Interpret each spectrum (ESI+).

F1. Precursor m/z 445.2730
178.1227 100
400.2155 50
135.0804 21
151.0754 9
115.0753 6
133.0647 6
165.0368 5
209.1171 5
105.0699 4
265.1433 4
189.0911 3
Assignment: Not annotated. tR 2.9 min.

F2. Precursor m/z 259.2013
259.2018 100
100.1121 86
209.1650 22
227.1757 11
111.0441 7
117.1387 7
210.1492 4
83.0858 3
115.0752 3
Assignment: By mass alone: 117.1387 C6H17N2+, 100.1121 C6H14N+. tR 2.9 min.

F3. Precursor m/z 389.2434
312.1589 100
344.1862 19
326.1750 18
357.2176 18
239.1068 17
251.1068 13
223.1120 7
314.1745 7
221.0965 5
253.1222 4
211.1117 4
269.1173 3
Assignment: Unassigned. tR 3.1 min.

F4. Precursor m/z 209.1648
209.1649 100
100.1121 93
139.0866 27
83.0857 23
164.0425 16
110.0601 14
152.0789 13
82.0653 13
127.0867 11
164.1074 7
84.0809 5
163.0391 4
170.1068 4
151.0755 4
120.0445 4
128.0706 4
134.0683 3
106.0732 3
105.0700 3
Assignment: By mass alone: 164.1074 C10H14NO+, 100.1121 C6H14N+, 84.0809 C5H10N+, 83.0857 C6H11+, 82.0653 C5H8N+. tR 3.0 min.

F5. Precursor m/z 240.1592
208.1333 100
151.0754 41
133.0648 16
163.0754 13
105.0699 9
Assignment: By mass alone: 105.0699 C8H9+. tR 3.0 min.

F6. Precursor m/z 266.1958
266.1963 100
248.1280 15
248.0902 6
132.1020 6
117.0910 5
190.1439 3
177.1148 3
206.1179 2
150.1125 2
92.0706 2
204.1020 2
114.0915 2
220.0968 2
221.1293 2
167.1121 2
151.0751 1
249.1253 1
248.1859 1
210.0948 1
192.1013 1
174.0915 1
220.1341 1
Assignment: By mass alone: 150.1125 C6H16NO3+, 92.0706 C3H10NO2+. tR 2.9 min.

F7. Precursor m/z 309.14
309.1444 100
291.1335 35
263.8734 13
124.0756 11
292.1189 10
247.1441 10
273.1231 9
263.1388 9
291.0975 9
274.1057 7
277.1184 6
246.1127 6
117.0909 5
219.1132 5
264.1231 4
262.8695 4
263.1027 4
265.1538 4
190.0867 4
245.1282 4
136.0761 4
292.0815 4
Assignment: Reads as metal adduct ion. Estimated probability 0.69. tR 2.9 min.

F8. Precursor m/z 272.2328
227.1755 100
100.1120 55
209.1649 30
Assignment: By mass alone: 100.1120 C6H14N+. tR 3.0 min.

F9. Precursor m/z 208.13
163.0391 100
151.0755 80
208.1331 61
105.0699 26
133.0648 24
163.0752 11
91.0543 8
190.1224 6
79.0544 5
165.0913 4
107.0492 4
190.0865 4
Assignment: Unassigned. tR 3.0 min.

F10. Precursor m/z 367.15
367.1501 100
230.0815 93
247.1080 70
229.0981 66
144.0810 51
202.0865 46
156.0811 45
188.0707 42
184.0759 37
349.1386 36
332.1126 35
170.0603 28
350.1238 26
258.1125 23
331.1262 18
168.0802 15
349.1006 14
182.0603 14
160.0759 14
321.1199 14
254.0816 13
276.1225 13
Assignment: By mass alone: 156.0811 C11H10N+, 144.0810 C10H10N+. tR 2.9 min.

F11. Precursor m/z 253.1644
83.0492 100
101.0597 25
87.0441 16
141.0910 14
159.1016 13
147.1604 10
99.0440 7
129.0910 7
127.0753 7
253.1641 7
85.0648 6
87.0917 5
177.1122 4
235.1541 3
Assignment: By mass alone: 147.1604 C6H19N4+. tR 2.9 min.

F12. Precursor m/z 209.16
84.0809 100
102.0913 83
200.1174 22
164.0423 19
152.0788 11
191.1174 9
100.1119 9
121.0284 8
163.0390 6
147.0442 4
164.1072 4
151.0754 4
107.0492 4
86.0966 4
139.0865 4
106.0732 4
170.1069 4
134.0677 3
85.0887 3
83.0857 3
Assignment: No annotation. tR 3.1 min.

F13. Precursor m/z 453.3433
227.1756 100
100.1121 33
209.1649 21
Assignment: Possibly a dimer of the ion at 227.1756. By mass alone: 100.1121 C6H14N+. tR 3.1 min.

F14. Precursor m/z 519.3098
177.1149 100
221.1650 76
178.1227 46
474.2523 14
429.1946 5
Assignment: Unassigned. tR 2.9 min.

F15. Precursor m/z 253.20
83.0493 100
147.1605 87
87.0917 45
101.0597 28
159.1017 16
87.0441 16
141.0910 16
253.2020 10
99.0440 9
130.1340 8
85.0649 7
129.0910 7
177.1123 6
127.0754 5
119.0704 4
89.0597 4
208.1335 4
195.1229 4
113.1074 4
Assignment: By mass alone: 147.1605 C6H19N4+, 130.1340 C6H16N3+, 87.0917 C4H11N2+. tR 3.0 min.

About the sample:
Source given for the study: environmental samples
Mass spectrometer: Q Exactive
Preparation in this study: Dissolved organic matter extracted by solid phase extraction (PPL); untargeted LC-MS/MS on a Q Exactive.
Extract: solid phase extraction PPL
Material: coral reef dissolved organic matter (PPL extract)
Setting: coral reef incubation experiment
Dataset: Coral reef DOM - REACTOME Hawaii 2017
Accession: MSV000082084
